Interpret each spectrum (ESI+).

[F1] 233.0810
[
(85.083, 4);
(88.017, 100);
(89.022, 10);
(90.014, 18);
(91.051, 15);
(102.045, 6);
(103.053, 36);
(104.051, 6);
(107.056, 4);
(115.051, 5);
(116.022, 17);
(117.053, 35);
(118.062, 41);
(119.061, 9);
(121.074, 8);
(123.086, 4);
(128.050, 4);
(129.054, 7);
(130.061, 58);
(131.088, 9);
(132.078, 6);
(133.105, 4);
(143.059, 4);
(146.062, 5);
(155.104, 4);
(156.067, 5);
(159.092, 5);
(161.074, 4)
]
Best ion formula, uncertain: C12H10N4Na+. tR 10.9 min.

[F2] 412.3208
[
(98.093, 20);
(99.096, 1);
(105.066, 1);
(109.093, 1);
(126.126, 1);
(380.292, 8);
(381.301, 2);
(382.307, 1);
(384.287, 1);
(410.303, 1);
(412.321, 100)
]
Ion formula C27H42NO2+; adduct and structure open. tR 10.9 min.

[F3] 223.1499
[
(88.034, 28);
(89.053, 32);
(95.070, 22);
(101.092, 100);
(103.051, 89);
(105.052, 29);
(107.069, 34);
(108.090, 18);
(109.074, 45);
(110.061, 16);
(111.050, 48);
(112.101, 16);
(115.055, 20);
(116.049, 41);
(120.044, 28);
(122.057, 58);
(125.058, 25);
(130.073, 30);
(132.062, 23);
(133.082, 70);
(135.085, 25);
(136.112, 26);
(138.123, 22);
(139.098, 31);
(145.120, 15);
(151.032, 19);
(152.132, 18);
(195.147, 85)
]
Formula: undetermined. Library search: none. tR 10.9 min.

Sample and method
Organism: Bacteria (unidentified marine isolate)
Mass spectrometer: micrOTOF-Q II
This injection: method: C18 reverse phase, ESI positive, micrOTOF-Q II; insecticidal activity class: C; extract: ethyl acetate; medium: A1 liquid medium; material: bacterial culture extract
Dataset: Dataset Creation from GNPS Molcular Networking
